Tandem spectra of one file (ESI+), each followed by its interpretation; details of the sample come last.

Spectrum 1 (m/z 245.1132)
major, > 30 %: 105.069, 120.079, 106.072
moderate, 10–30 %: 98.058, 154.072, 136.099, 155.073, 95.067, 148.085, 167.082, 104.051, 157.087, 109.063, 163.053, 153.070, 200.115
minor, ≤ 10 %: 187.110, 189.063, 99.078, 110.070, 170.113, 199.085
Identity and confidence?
Unknown. tR 5.8 min.

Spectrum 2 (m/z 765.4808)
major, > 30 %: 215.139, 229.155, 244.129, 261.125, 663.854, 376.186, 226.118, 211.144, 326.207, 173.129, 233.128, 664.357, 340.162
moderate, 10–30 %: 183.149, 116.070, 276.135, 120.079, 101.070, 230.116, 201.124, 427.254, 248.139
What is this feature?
Fragments with one fitting formula: 116.070 C5H10NO2+, 101.070 C4H9N2O+. tR 5.7 min.

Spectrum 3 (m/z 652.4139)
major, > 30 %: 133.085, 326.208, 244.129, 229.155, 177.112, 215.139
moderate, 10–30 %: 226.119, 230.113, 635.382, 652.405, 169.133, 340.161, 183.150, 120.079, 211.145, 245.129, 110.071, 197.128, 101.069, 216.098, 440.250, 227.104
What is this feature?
Tentative composition C28H62NO15+. A better scan would help confirm this. tR 5.3 min.
Peak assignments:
m/z 652.405 C28H62NO15+ (precursor)
m/z 635.382 C28H59O15+ (NH3 lost)
m/z 340.161 C13H26NO9+
m/z 326.208 C21H28NO2+
m/z 245.129 C19H17+
m/z 227.104 C15H15O2+
m/z 211.145 C16H19+
m/z 177.112 C8H17O4+
m/z 133.085 C6H13O3+

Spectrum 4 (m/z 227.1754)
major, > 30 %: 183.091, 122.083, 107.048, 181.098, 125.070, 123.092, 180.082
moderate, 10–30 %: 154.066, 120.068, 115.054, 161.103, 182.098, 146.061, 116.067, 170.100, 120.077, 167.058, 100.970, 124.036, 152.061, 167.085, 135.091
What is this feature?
Fragments with one fitting formula: 123.092 C7H11N2+. tR 6.0 min.

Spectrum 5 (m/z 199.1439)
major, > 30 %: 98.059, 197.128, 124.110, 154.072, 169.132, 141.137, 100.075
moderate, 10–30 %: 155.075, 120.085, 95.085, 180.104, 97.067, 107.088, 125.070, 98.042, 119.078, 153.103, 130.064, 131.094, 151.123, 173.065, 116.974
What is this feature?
Precursor loses CH2O to 169.132, C2H6O to 153.103. Fragments with one fitting formula: 151.123 C9H15N2+, 141.137 C8H17N2+. Ranked ion formulas (unconfirmed): C10H19N2O2+, score 0.27. tR 5.8 min.

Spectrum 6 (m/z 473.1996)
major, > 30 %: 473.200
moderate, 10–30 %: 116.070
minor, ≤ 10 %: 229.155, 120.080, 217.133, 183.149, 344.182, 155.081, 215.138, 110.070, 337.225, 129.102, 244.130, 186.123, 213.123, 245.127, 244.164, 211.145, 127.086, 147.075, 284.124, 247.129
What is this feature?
Fragments with one fitting formula: 116.070 C5H10NO2+. tR 6.0 min.

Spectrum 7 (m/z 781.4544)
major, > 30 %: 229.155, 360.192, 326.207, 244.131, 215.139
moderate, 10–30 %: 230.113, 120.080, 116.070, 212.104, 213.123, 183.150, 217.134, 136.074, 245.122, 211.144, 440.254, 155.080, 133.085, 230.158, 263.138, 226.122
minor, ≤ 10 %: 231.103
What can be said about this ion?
Fragments with one fitting formula: 116.070 C5H10NO2+. tR 5.8 min.

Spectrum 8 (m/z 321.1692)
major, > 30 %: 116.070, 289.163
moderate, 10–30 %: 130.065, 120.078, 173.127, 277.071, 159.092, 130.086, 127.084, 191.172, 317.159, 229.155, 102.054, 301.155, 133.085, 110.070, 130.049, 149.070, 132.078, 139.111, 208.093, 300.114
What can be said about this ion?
Fragments with one fitting formula: 116.070 C5H10NO2+, 102.054 C4H8NO2+. tR 5.5 min.

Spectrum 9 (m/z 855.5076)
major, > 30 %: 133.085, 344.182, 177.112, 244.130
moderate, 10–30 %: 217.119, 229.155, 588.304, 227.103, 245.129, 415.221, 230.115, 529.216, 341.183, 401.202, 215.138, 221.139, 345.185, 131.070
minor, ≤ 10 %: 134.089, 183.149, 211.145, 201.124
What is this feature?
Tentative composition C38H72N8NaO12+. Another ion of the same compound would help confirm this. tR 5.7 min.
Peak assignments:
m/z 133.085 C6H13O3+
m/z 131.070 C6H11O3+

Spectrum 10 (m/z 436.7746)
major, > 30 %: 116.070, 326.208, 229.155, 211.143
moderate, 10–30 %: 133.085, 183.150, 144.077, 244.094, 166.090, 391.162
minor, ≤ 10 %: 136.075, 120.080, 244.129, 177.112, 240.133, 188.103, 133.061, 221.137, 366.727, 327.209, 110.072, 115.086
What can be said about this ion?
Fragments with one fitting formula: 116.070 C5H10NO2+, 115.086 C5H11N2O+. tR 5.7 min.

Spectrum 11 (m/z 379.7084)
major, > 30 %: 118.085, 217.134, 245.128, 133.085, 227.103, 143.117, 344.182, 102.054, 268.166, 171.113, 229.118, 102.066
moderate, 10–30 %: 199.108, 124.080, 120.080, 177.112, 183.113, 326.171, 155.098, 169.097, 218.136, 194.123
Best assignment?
Fragments with one fitting formula: 118.085 C5H12NO2+, 102.054 C4H8NO2+. tR 5.5 min.

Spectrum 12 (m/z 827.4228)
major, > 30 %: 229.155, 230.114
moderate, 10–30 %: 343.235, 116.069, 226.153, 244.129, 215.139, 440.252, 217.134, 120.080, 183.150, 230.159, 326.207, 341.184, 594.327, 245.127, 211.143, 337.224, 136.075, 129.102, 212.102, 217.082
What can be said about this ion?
Fragments with one fitting formula: 116.069 C5H10NO2+. tR 5.8 min.

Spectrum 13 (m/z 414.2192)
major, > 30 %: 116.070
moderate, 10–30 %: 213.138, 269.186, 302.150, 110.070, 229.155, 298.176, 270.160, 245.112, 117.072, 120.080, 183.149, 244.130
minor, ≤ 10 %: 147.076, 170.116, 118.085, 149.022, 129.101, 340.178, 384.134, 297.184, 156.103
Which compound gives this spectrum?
Fragments with one fitting formula: 118.085 C5H12NO2+, 116.070 C5H10NO2+. Ranked ion formulas (unconfirmed): C23H32N3O2S+, score 0.24; C19H32N3O7+, score 0.13. tR 5.8 min.

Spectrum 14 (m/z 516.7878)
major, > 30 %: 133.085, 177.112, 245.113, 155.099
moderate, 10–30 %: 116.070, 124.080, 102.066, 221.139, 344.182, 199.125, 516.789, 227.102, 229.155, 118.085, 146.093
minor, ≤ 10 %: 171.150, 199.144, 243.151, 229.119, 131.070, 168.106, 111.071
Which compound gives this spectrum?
Fragments with one fitting formula: 118.085 C5H12NO2+, 116.070 C5H10NO2+. tR 6.0 min.

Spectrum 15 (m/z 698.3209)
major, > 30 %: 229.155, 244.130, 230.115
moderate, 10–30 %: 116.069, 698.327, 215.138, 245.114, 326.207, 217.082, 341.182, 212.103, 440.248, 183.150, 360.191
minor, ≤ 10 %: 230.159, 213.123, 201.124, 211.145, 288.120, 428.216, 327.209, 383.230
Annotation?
Fragments with one fitting formula: 116.069 C5H10NO2+. tR 5.9 min.

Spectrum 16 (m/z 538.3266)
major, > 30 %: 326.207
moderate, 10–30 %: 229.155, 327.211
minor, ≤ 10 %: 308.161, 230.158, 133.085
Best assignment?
Ranked ion formulas (unconfirmed): C28H48N3O5S+, score 0.13. tR 6.1 min.

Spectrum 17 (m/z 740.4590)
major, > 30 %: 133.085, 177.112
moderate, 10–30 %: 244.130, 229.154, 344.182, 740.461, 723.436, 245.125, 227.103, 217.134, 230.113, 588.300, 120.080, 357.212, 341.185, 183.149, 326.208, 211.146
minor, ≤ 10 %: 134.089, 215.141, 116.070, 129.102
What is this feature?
Tentative composition C32H70NO17+. tR 5.5 min.
Peak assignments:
m/z 740.461 C32H70NO17+ (precursor)
m/z 723.436 C32H67O17+ (NH3 lost)
m/z 344.182 C20H26NO4+
m/z 341.185 C25H25O+
m/z 326.208 C21H28NO2+
m/z 227.103 C15H15O2+
m/z 211.146 C16H19+
m/z 177.112 C8H17O4+
m/z 133.085 C6H13O3+

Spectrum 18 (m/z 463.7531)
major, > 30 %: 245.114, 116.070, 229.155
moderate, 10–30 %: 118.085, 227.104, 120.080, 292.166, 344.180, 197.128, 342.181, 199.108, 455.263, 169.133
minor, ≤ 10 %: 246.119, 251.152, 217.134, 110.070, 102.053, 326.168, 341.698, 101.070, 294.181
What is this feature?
Fragments with one fitting formula: 118.085 C5H12NO2+, 116.070 C5H10NO2+, 102.053 C4H8NO2+, 101.070 C4H9N2O+. tR 5.6 min.

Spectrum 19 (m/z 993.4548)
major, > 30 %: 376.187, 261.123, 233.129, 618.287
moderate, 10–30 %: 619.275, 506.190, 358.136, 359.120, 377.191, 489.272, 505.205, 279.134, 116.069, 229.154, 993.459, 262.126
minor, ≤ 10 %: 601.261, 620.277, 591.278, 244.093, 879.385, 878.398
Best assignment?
Fragments with one fitting formula: 116.069 C5H10NO2+. tR 5.7 min.

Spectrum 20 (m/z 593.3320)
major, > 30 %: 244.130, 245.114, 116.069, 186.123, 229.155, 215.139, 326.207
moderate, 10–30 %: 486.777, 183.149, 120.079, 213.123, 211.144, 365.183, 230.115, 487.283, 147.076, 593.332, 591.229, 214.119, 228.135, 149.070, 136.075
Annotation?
Fragments with one fitting formula: 116.069 C5H10NO2+. tR 6.0 min.

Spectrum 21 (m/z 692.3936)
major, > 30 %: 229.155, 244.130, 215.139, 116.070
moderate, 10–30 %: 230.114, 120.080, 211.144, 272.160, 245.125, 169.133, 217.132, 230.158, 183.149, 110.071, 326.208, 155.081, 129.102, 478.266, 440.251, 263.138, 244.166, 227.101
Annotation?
Fragments with one fitting formula: 116.070 C5H10NO2+. tR 5.7 min.

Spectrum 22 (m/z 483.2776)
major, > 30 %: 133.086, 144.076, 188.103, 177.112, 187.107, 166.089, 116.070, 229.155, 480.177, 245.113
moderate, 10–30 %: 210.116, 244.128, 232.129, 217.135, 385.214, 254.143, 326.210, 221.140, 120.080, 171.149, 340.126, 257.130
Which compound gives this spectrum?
Fragments with one fitting formula: 116.070 C5H10NO2+. tR 5.9 min.

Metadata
Species: Photorhabdus or Xenorhabdus
Mass spectrometer: impact
Preparation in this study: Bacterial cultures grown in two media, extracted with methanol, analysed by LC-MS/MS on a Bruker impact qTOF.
Method: Bruker impact qTOF LC-MS/MS
Material: bacterial culture extract
Extract: methanol
Title: PhotoXeno Thai screen
Tags: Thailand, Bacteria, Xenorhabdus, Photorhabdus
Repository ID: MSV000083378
